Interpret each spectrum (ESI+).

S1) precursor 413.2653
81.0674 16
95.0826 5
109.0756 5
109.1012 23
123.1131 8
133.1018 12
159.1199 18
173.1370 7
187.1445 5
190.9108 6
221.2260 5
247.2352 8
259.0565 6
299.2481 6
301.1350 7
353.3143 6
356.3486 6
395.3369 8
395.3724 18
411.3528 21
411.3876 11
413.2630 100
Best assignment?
Ion formula probably C24H38NaO4+. Retention 8.3 min.

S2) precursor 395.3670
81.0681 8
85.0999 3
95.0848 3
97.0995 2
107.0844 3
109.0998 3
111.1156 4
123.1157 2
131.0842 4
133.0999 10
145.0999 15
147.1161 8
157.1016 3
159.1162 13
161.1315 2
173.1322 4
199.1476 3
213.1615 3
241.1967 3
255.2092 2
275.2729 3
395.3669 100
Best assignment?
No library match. Formula candidates: C29H47+ (68% of fragment height). Under C29H47+: main product ions: 255.2092 C19H27+, 213.1615 C16H21+, 161.1315 C12H17+, 159.1162 C12H15+, 147.1161 C11H15+, 145.0999 C11H13+, 133.0999 C10H13+, 131.0842 C10H11+, 123.1157 C9H15+, 111.1156 C8H15+, 109.0998 C8H13+, 107.0844 C8H11+, 97.0995 C7H13+, 95.0848 C7H11+, 85.0999 C6H13+. Retention 8.4 min.

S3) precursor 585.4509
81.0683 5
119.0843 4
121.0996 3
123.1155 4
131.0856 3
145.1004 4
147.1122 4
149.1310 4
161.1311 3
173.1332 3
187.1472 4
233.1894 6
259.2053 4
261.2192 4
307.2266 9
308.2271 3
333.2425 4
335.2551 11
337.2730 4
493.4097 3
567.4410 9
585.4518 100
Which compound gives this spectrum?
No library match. No confident formula. Small ions: 161.1311 C12H17+, 149.1310 C11H17+, 147.1122 C6H15N2O2+, 145.1004 C11H13+, 123.1155 C9H15+, 119.0843 C9H11+. Retention 8.4 min.

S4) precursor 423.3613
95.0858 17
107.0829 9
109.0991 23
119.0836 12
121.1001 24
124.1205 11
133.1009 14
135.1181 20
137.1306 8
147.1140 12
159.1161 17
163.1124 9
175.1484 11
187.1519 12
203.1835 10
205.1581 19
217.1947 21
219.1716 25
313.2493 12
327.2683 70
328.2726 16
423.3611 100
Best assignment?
The ion is C30H47O+. This scan alone may not settle the call. Retention 8.4 min.

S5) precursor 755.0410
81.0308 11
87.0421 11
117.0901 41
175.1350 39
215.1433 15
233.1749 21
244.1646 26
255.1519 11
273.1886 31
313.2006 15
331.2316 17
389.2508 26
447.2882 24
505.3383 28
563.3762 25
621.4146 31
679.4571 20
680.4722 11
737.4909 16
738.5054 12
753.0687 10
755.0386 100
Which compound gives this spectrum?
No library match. No confident formula. Small ions: 117.0901 C6H13O2+. Retention 8.4 min.

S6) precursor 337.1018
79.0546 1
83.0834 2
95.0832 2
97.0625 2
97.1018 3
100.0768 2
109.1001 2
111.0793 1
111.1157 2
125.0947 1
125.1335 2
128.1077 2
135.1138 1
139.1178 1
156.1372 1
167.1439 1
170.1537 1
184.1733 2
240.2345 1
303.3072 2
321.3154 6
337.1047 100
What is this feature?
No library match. No confident formula. Small ions: 111.1157 C8H15+, 111.0793 C7H11O+, 109.1001 C8H13+. Retention 8.4 min.

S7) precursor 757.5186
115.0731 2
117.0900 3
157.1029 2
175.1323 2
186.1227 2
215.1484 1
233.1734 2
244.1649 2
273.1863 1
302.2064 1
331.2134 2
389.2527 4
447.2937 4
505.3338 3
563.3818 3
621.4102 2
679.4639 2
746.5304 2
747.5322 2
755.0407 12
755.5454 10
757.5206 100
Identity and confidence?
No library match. No confident formula. Small ions: 117.0900 C6H13O2+. Retention 8.4 min.

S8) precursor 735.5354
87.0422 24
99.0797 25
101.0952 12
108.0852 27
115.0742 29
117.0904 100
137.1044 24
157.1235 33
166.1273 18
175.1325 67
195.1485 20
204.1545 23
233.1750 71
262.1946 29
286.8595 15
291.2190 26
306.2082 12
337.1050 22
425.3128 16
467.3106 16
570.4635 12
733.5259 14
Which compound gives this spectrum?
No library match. No confident formula. Small ions: 117.0904 C6H13O2+, 115.0742 C6H11O2+, 101.0952 C6H13O+, 99.0797 C6H11O+. Retention 8.5 min.

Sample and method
Organism or sample type: Homo sapiens
Acquired on: maXis
This injection: material: feces
Title: Danone fermentation study
